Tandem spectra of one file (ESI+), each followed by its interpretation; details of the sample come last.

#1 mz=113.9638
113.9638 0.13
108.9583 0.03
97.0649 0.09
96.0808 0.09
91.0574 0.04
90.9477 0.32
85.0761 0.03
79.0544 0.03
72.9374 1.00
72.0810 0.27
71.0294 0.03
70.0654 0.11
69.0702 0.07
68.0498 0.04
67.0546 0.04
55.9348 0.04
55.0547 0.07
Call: Probably not a sample metabolite as such: iron adduct ion, FeC2H4NO+. Retention 0.7 min.

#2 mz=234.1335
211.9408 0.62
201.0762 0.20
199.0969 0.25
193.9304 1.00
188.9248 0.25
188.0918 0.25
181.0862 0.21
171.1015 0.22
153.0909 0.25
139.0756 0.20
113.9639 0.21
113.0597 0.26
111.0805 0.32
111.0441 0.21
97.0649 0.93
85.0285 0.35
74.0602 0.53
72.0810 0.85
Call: The ion is C10H20NO5+. Retention 0.7 min.
Peak formulas, by exact mass: 85.0285 C4H5O2+ loss of C6H15NO3 | 97.0649 C6H9O+ loss of C4H11NO4 | 111.0441 C6H7O2+ loss of C4H13NO3 | 111.0805 C7H11O+ loss of C3H9NO4 | 113.0597 C6H9O2+ loss of C4H11NO3 | 139.0756 C8H11O2+ loss of C2H9NO3 | 153.0909 C9H13O2+ loss of CH7NO3 | 171.1015 C9H15O3+ loss of CH5NO2 | 181.0862 C10H13O3+ loss of 2 H2O + NH3 | 188.0918 C8H14NO4+ loss of C2H6O | 199.0969 C10H15O4+ loss of H2O + NH3

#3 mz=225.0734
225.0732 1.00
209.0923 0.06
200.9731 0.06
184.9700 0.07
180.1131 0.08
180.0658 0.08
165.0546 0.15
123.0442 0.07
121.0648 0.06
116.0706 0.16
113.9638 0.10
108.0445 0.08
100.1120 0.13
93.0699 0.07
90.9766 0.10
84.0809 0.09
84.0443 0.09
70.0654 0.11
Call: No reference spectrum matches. No confident formula. Fragments with one fitting formula: 116.0706 C5H10NO2+, 108.0445 C6H6NO+, 93.0699 C7H9+, 84.0443 C4H6NO+, 70.0654 C4H8N+. Often a marker: 84.0443 (glutamate or glutamine fragment), 70.0654 (proline immonium); isomers are possible. Retention 0.7 min.

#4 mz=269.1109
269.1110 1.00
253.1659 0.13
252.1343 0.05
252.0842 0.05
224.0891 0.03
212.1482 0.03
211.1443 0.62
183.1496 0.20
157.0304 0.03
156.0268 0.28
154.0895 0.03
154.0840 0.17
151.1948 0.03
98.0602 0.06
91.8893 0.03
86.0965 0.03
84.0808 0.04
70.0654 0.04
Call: C10H18N2NaO5+; most likely C10H18N2O5 as [M+Na]+. No structure assigned. Retention 0.7 min.

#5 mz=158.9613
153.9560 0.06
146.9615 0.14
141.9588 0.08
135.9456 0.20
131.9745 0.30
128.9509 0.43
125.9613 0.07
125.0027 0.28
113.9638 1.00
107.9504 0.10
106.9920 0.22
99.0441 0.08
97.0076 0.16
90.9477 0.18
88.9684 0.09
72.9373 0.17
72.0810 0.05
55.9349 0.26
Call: Likely inorganic or metal-containing ion. Retention 0.7 min.

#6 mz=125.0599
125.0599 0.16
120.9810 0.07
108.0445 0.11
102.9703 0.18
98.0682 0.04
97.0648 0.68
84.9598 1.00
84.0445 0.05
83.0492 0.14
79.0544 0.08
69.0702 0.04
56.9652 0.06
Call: The ion is C7H9O2+. Much of the strong signal is not assigned to this ion. Retention 0.5 min.

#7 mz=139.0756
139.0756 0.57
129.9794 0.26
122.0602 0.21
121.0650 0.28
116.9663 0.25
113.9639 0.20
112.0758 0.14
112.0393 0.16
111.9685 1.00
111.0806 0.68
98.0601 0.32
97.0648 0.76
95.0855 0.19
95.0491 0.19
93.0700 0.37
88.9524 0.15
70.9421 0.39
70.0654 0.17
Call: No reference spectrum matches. No confident formula. Mass differences fit H2O to 121.0650, CO to 111.0806, C2H2O to 97.0648, CH2O2 to 93.0700. Fragments with one fitting formula: 121.0650 C8H9O+, 111.0806 C7H11O+, 98.0601 C5H8NO+, 97.0648 C6H9O+, 95.0855 C7H11+, 95.0491 C6H7O+, 93.0700 C7H9+, 70.0654 C4H8N+. Often a marker: 70.0654 (proline immonium); isomers are possible. Retention 0.6 min.

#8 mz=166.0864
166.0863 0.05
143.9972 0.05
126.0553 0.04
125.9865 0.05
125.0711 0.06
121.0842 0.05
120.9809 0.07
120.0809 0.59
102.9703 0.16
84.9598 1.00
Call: The ion is C9H12NO2+. Much of the strong signal is not assigned to this ion. Retention 0.7 min.

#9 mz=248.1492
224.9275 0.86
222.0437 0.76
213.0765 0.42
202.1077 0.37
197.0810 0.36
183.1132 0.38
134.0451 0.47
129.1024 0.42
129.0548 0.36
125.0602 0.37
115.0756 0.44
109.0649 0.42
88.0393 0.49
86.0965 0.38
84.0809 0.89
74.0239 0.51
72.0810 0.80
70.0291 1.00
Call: Best ion formula, uncertain: C11H22NO5+. Retention 0.5 min.
Peak formulas, by exact mass: 70.0291 C3H4NO+ loss of C8H18O4 | 72.0810 C4H10N+ loss of C7H12O5 | 74.0239 C2H4NO2+ loss of C9H18O3 | 84.0809 C5H10N+ loss of C6H12O5 | 86.0965 C5H12N+ loss of C6H10O5 | 88.0393 C3H6NO2+ loss of C8H16O3 | 109.0649 C7H9O+ loss of C4H13NO4 | 115.0756 C6H11O2+ loss of C5H11NO3 | 125.0602 C7H9O2+ loss of C4H13NO3 | 129.0548 C6H9O3+ loss of C5H13NO2 | 134.0451 C4H8NO4+ loss of C7H14O | 202.1077 C9H16NO4+ loss of C2H6O

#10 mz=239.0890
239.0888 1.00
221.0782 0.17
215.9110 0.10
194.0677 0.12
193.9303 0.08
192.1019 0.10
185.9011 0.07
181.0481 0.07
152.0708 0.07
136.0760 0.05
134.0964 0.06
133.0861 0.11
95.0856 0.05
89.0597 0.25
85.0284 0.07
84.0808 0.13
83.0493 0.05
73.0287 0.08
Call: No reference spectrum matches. No confident formula. Mass differences fit H2O to 221.0782, CH3NO to 194.0677. Fragments with one fitting formula: 136.0760 C8H10NO+, 134.0964 C9H12N+, 133.0861 C6H13O3+, 95.0856 C7H11+, 89.0597 C4H9O2+, 85.0284 C4H5O2+, 84.0808 C5H10N+, 83.0493 C5H7O+, 73.0287 C3H5O2+. Often a marker: 136.0760 (tyrosine immonium), 133.0861 (polyethylene glycol unit), 89.0597 (polyethylene glycol unit); isomers are possible. Retention 0.6 min.

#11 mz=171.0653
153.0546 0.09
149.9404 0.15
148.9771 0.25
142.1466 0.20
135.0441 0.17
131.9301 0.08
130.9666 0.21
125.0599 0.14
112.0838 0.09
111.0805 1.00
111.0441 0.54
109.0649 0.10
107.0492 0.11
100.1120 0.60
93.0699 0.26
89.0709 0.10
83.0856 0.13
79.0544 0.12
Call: C8H11O4+; most likely C8H10O4 as [M+H]+. No structure assigned. Retention 0.6 min.
Peak formulas, by exact mass: 79.0544 C6H7+ loss of C2H4O4 | 83.0856 C6H11+ loss of C2O4 | 93.0699 C7H9+ loss of CH2O4 | 107.0492 C7H7O+ loss of CH2O2 + H2O | 109.0649 C7H9O+ loss of CH2O3 | 111.0441 C6H7O2+ loss of C2H4O2 | 125.0599 C7H9O2+ loss of CH2O2 | 135.0441 C8H7O2+ loss of 2 H2O | 153.0546 C8H9O3+ loss of H2O
Ranked candidates for C8H10O4 [M+H]+: 3,4-dihydroxyphenylglycol, OCC(O)c1ccc(O)c(O)c1 (0.07) | 1,6-Dihydroxy-4-methylcyclohexa-2,4-diene-1-carboxylic acid, CC1=CC(O)C(O)(C(=O)O)C=C1 (0.04) | something else (0.89)

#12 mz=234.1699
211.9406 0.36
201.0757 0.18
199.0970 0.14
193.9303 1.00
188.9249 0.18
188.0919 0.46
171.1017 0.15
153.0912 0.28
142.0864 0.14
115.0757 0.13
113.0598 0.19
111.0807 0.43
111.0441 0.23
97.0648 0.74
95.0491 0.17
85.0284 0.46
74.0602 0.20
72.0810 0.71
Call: Best ion formula, uncertain: C11H24NO4+. Retention 0.7 min.
Peak formulas, by exact mass: 85.0284 C4H5O2+ loss of C7H19NO2 | 95.0491 C6H7O+ loss of C5H17NO3 | 97.0648 C6H9O+ loss of C5H15NO3 | 111.0441 C6H7O2+ loss of C5H17NO2 | 111.0807 C7H11O+ loss of C4H13NO3 | 113.0598 C6H9O2+ loss of C5H15NO2 | 115.0757 C6H11O2+ loss of C5H13NO2 | 153.0912 C9H13O2+ loss of C2H11NO2 | 171.1017 C9H15O3+ loss of C2H9NO

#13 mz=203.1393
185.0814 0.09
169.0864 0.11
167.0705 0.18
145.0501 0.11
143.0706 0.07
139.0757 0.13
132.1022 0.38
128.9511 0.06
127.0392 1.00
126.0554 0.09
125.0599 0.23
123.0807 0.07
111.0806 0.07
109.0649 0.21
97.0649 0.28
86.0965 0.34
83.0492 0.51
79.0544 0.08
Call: C9H19N2O3+; most likely C9H18N2O3 as [M+H]+. No structure assigned. Class: Carboxylic acids and derivatives. This scan alone may not settle the call. Retention 0.6 min.
Peak formulas, by exact mass: 79.0544 C6H7+ loss of C3H12N2O3 | 83.0492 C5H7O+ loss of C4H12N2O2 | 86.0965 C5H12N+ loss of C4H7NO3 | 97.0649 C6H9O+ loss of C3H10N2O2 | 109.0649 C7H9O+ loss of C2H10N2O2 | 111.0806 C7H11O+ loss of C2H8N2O2 | 125.0599 C7H9O2+ loss of C2H10N2O | 126.0554 C6H8NO2+ loss of C3H11NO | 132.1022 C6H14NO2+ loss of C3H5NO | 139.0757 C8H11O2+ loss of CH8N2O | 143.0706 C7H11O3+ loss of C2H8N2
Ranked candidates for C9H18N2O3 [M+H]+: Ala-Leu, CC(C)CC(NC(=O)C(C)N)C(=O)O (0.23) | Ala-Ile, CCC(C)C(NC(=O)C(C)N)C(=O)O (0.16) | something else (0.61)

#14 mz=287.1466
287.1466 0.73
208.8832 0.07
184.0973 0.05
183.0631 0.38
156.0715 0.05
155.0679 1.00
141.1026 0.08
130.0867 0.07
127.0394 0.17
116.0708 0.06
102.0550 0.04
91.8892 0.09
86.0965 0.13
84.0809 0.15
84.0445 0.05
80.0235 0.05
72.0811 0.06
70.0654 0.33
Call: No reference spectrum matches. No confident formula. Fragments with one fitting formula: 141.1026 C7H13N2O+, 130.0867 C6H12NO2+, 116.0708 C5H10NO2+, 86.0965 C5H12N+, 84.0809 C5H10N+, 72.0811 C4H10N+, 70.0654 C4H8N+. Often a marker: 84.0809 (lysine or pipecolate immonium), 70.0654 (proline immonium); isomers are possible. Retention 0.6 min.

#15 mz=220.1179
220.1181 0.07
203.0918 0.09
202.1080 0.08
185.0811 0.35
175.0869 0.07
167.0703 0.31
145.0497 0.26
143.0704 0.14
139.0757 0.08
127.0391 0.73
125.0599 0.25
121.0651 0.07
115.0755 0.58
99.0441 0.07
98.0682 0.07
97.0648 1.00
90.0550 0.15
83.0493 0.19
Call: C9H18NO5+; most likely C9H14O5 as [M+NH4]+. No structure assigned. Retention 0.6 min.
Peak formulas, by exact mass: 83.0493 C5H7O+ loss of C4H11NO4 | 97.0648 C6H9O+ loss of C3H9NO4 | 99.0441 C5H7O2+ loss of C4H11NO3 | 115.0755 C6H11O2+ loss of C3H7NO3 | 121.0651 C8H9O+ loss of CH9NO4 | 125.0599 C7H9O2+ loss of C2H9NO3 | 127.0391 C6H7O3+ loss of C3H11NO2 | 139.0757 C8H11O2+ loss of CH7NO3 | 143.0704 C7H11O3+ loss of C2H7NO2 | 145.0497 C6H9O4+ loss of C3H9NO | 167.0703 C9H11O3+ loss of 2 H2O + NH3 | 185.0811 C9H13O4+ loss of H2O + NH3 | 202.1080 C9H16NO4+ loss of H2O | 203.0918 C9H15O5+ loss of NH3 | 220.1181 C9H18NO5+ (precursor)

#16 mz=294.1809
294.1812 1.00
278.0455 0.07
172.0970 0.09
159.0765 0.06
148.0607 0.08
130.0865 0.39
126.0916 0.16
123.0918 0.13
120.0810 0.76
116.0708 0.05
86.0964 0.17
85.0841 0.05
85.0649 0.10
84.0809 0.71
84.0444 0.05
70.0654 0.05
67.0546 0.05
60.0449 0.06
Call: Best ion formula, uncertain: C15H24N3O3+. Class: Carboxylic acids and derivatives. Retention 0.5 min.
Peak formulas, by exact mass: 60.0449 C2H6NO+ | 67.0546 C5H7+ | 70.0654 C4H8N+ | 84.0444 C4H6NO+ | 84.0809 C5H10N+ | 85.0649 C5H9O+ | 86.0964 C5H12N+ | 116.0708 C5H10NO2+ loss of C10H14N2O | 120.0810 C8H10N+ loss of C7H14N2O3 | 126.0916 C7H12NO+ loss of C8H12N2O2 | 130.0865 C6H12NO2+ loss of C9H12N2O | 159.0765 C6H11N2O3+ loss of C9H13N | 172.0970 C8H14NO3+ loss of C7H10N2 | 294.1812 C15H24N3O3+ (precursor)
Ranked candidates for C15H23N3O3 [M+H]+: phenylalanyllysine, NCCCCC(NC(=O)C(N)Cc1ccccc1)C(=O)O (0.41) | something else (0.59)

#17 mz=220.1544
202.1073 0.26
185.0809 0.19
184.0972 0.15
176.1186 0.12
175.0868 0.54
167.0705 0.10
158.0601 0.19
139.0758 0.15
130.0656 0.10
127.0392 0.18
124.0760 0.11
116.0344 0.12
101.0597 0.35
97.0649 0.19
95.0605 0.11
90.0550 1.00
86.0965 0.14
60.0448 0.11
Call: Best ion formula, uncertain: C10H22NO4+. Retention 0.6 min.
Peak formulas, by exact mass: 60.0448 C2H6NO+ loss of C8H16O3 | 86.0965 C5H12N+ loss of C5H10O4 | 90.0550 C3H8NO2+ loss of C7H14O2 | 97.0649 C6H9O+ loss of C4H13NO3 | 101.0597 C5H9O2+ loss of C5H13NO2 | 116.0344 C4H6NO3+ loss of C6H16O | 124.0760 C7H10NO+ loss of C3H12O3 | 139.0758 C8H11O2+ loss of C2H11NO2

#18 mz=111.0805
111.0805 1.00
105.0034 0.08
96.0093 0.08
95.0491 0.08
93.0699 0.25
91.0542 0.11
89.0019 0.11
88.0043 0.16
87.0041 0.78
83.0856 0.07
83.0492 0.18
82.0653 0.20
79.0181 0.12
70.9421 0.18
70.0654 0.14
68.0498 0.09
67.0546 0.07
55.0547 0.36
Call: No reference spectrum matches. No confident formula. Mass differences fit H2O to 93.0699, C2H4 to 83.0492. Fragments with one fitting formula: 95.0491 C6H7O+, 93.0699 C7H9+, 83.0856 C6H11+, 83.0492 C5H7O+, 82.0653 C5H8N+, 70.0654 C4H8N+, 68.0498 C4H6N+, 67.0546 C5H7+, 55.0547 C4H7+. Often a marker: 70.0654 (proline immonium); isomers are possible. Retention 0.7 min.

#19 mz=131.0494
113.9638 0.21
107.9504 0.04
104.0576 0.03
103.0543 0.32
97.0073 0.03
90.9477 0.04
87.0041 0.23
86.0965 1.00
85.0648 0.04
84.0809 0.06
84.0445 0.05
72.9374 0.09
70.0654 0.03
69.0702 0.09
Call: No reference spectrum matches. No confident formula. Mass differences fit CO to 103.0543. Fragments with one fitting formula: 103.0543 C8H7+, 84.0809 C5H10N+, 69.0702 C5H9+. Retention 0.5 min.

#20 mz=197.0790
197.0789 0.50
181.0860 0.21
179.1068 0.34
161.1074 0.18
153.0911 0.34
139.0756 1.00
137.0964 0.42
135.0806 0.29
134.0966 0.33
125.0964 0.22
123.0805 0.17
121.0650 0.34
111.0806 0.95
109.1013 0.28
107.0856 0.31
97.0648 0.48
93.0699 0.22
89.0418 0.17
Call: Best ion formula, uncertain: C8H14NaO4+. Another ion of the same compound would help confirm this. Retention 0.6 min.
Peak formulas, by exact mass: 93.0699 C7H9+ loss of CH5NaO4 | 97.0648 C6H9O+ loss of C2H5NaO3 | 111.0806 C7H11O+ loss of CH3NaO3 | 121.0650 C8H9O+ loss of H5NaO3 | 139.0756 C8H11O2+ loss of H3NaO2 | 197.0789 C8H14NaO4+ (precursor)

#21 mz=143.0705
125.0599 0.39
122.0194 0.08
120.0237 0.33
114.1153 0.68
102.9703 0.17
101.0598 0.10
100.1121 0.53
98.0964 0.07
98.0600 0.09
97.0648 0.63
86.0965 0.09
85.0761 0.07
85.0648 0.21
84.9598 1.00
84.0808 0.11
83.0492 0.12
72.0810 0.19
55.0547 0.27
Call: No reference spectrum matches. No confident formula. Mass differences fit H2O to 125.0599, C2H2O to 101.0598, CH2O2 to 97.0648, C2H4O2 to 83.0492. Fragments with one fitting formula: 125.0599 C7H9O2+, 101.0598 C5H9O2+, 98.0600 C5H8NO+, 97.0648 C6H9O+, 85.0761 C4H9N2+, 85.0648 C5H9O+, 83.0492 C5H7O+, 55.0547 C4H7+. Retention 0.6 min.

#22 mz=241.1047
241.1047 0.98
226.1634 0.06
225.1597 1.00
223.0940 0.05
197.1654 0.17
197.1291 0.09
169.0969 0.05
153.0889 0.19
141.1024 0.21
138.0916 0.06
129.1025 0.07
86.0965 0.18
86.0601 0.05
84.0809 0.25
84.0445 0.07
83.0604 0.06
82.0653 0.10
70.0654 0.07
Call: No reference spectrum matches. No confident formula. Fragments with one fitting formula: 138.0916 C8H12NO+, 129.1025 C6H13N2O+, 86.0965 C5H12N+, 86.0601 C4H8NO+, 84.0809 C5H10N+, 84.0445 C4H6NO+, 83.0604 C4H7N2+, 82.0653 C5H8N+, 70.0654 C4H8N+. Often a marker: 86.0965 (leucine or isoleucine immonium), 84.0809 (lysine or pipecolate immonium); isomers are possible. Retention 0.6 min.

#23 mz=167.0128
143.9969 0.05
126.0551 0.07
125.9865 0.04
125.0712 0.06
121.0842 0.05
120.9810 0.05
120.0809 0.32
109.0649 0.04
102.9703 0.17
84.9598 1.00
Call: Probably not a sample metabolite as such: calcium adduct ion, CaC5H7N2O2+. Retention 0.7 min.

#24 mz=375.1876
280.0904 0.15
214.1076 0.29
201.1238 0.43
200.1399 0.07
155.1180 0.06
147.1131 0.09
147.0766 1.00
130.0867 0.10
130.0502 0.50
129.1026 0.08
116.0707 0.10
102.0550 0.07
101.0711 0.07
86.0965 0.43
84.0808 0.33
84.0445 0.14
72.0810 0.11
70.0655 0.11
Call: Tentatively Leu-Asp-Gln, CC(C)CC(N)C(=O)NC(CC(=O)O)C(=O)NC(CCC(N)=O)C(=O)O or a related isomer (C15H26N4O7, [M+H]+). Retention 0.5 min.
Peak formulas, by exact mass: 70.0655 C4H8N+ | 72.0810 C4H10N+ | 84.0445 C4H6NO+ | 84.0808 C5H10N+ | 86.0965 C5H12N+ | 101.0711 C4H9N2O+ | 102.0550 C4H8NO2+ | 116.0707 C5H10NO2+ | 129.1026 C6H13N2O+ | 130.0502 C5H8NO3+ | 130.0867 C6H12NO2+ | 147.0766 C5H11N2O3+ | 147.1131 C6H15N2O2+ | 155.1180 C8H15N2O+ | 200.1399 C9H18N3O2+ loss of C6H9NO5 | 201.1238 C9H17N2O3+ loss of C6H10N2O4 | 214.1076 C10H16NO4+ loss of C5H11N3O3

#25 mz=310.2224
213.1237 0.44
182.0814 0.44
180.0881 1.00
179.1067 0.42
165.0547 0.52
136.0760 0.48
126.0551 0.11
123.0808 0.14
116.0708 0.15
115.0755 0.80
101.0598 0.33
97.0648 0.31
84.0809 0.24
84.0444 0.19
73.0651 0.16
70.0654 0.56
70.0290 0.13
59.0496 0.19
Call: Best ion formula, uncertain: C14H32NO6+. This scan alone may not settle the call. Retention 0.6 min.
Peak formulas, by exact mass: 59.0496 C3H7O+ | 73.0651 C4H9O+ | 97.0648 C6H9O+ | 101.0598 C5H9O2+ | 115.0755 C6H11O2+ loss of C8H21NO4 | 179.1067 C11H15O2+ loss of C3H17NO4

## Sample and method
Organism or sample type: Mus musculus
Acquired on: Q Exactive
Preparation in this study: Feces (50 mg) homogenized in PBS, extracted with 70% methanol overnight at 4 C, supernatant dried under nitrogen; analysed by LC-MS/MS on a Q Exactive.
Sample: treatment: mono-colonized with Streptococcus mitis; material: feces
Dataset: Mono-Colonized GF Reporter Mice
